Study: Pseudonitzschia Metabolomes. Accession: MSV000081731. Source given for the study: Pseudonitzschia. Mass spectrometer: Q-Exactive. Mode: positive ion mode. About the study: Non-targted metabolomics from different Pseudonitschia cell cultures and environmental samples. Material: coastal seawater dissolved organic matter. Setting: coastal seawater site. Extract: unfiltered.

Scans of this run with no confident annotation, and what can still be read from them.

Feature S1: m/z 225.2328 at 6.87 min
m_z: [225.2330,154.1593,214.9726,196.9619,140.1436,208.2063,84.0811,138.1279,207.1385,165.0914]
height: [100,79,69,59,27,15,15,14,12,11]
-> Small ions: 154.1593 C10H20N+, 140.1436 C9H18N+, 138.1279 C9H16N+, 84.0811 C5H10N+.

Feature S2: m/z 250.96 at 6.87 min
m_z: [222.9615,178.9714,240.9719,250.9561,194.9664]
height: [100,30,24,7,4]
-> Reads as inorganic or metal-containing ion.

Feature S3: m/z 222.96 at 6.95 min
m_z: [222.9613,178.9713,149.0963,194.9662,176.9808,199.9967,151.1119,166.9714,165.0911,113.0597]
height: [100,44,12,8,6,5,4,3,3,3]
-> Reads as inorganic or metal-containing ion. A better scan would help confirm this.

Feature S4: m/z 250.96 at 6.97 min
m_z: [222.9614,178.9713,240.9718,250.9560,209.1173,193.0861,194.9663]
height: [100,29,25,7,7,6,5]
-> Reads as inorganic or metal-containing ion.

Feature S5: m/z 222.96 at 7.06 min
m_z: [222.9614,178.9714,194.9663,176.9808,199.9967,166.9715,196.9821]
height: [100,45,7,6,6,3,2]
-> Reads as inorganic or metal-containing ion.

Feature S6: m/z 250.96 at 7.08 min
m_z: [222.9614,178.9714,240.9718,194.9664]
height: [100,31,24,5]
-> Reads as inorganic or metal-containing ion.

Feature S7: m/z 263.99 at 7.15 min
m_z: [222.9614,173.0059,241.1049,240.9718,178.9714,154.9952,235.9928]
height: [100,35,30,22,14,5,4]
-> Reads as inorganic or metal-containing ion. A better scan would help confirm this.

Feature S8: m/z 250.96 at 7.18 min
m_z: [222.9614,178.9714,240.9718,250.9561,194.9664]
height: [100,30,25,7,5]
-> Reads as inorganic or metal-containing ion.

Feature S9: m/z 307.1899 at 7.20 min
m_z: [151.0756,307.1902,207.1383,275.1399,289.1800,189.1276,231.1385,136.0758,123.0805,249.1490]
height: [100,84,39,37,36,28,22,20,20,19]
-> Small ions: 123.0805 C8H11O+.

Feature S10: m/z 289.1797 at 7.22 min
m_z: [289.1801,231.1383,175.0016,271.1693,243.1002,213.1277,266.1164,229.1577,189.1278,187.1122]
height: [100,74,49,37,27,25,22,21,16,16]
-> No annotation.

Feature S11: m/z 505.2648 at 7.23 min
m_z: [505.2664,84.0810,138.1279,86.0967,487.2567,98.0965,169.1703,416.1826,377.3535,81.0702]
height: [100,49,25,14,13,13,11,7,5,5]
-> Small ions: 169.1703 C10H21N2+, 138.1279 C9H16N+, 98.0965 C6H12N+, 86.0967 C5H12N+, 84.0810 C5H10N+, 81.0702 C6H9+.

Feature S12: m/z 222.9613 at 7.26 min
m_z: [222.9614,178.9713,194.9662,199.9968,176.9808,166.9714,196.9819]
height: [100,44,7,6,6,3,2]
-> Reads as inorganic or metal-containing ion.

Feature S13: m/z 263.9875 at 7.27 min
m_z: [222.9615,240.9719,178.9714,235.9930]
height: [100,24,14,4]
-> Reads as inorganic or metal-containing ion.

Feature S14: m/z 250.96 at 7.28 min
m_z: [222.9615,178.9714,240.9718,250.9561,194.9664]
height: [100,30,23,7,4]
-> Reads as inorganic or metal-containing ion.

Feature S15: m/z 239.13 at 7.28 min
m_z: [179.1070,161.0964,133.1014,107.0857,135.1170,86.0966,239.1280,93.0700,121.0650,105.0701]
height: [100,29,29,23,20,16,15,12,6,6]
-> Small ions: 135.1170 C10H15+, 133.1014 C10H13+, 107.0857 C8H11+, 105.0701 C8H9+, 93.0700 C7H9+, 86.0966 C5H12N+.
